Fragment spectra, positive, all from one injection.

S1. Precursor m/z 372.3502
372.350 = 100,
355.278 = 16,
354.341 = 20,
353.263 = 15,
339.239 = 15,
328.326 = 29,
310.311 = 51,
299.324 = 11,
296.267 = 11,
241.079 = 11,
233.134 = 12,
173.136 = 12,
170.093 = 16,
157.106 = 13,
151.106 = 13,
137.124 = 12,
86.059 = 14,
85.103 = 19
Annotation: Neutral losses: H2O to 354.341. The ion is C22H46NO3+. A better scan would help confirm this. Observed at 502 s.

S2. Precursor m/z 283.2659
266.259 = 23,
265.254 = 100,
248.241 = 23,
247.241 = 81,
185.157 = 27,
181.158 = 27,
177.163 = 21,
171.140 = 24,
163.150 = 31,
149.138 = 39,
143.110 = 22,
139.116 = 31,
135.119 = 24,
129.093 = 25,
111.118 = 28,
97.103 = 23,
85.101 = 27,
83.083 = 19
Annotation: Neutral losses: H2O to 265.254. The ion is C18H35O2+. A better scan would help confirm this. Observed at 505 s.

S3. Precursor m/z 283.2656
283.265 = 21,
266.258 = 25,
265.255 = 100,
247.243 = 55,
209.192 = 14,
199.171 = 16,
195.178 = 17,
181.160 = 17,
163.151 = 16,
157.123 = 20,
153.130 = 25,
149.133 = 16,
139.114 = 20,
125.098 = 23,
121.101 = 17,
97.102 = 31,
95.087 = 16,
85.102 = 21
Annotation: Neutral losses: H2O to 265.255, 2 H2O to 247.243. C18H35O2+; most likely C18H34O2 as [M+H]+. No structure assigned. Class: Fatty Acyls. Observed at 506 s.

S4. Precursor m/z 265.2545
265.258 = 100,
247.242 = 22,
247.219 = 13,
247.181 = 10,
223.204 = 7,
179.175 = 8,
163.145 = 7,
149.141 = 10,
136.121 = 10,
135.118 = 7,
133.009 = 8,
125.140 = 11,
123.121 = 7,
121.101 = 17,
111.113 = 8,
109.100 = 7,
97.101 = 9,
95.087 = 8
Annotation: Best ion formula, uncertain: C18H33O+. Observed at 507 s.

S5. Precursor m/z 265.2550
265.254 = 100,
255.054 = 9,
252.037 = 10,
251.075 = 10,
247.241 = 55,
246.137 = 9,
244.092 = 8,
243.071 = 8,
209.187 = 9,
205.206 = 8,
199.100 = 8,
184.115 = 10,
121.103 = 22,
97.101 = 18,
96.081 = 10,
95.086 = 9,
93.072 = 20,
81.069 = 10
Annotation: Best ion formula, uncertain: C18H33O+. Observed at 508 s.

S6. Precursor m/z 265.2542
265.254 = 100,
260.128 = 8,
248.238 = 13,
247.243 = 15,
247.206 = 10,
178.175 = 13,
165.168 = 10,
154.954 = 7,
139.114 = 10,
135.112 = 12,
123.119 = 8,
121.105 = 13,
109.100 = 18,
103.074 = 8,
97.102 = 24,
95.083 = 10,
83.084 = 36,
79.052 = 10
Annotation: Neutral losses: H2O to 247.243. The ion is C18H33O+. Observed at 509 s.

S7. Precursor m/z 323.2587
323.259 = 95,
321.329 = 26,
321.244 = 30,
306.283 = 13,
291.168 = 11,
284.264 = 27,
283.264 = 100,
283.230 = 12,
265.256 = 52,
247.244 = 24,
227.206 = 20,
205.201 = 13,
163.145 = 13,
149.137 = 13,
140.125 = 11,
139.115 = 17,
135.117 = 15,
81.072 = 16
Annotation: Assigned ions: 265.256 C18H33O+, 247.244 C18H31+. Best ion formula, uncertain: C20H35O3+. Observed at 509 s.
Possible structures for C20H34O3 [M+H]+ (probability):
oxiren-2-yl (Z)-octadec-9-enoate, CCCCCCCCC=CCCCCCCCC(=O)OC1=CO1, p=0.14
dec-5-enoyl dec-5-enoate, CCCCC=CCCCC(=O)OC(=O)CCCC=CCCCC, p=0.07
2-propylhept-6-enoyl 2-propylhept-6-enoate, C=CCCCC(CCC)C(=O)OC(=O)C(CCC)CCCC=C, p=0.05
2-propan-2-ylhept-6-enoyl 2-propan-2-ylhept-6-enoate, C=CCCCC(C(=O)OC(=O)C(CCCC=C)C(C)C)C(C)C, p=0.05
none of these, p=0.69

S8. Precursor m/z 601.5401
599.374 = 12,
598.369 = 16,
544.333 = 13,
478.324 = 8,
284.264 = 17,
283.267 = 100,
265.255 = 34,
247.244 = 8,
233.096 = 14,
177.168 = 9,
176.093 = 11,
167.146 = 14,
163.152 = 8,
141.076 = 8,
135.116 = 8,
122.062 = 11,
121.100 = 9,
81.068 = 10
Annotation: Best ion formula, uncertain: C36H73O6+. A better scan would help confirm this. Observed at 510 s.

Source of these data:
Organism: Mus musculus
Acquired on: maXis
Preparation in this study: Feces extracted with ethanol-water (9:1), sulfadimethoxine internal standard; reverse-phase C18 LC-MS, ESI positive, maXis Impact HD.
Strain: C57Bl/6
Method: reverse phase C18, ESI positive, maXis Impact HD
Antibiotics: none
Health: NASH, HCC, CD8KO
Time: 11 months
Material: feces
Genotype: Cd8a knockout
Treatment: high-fat diet
Extract: ethanol-water (9:1)
Study: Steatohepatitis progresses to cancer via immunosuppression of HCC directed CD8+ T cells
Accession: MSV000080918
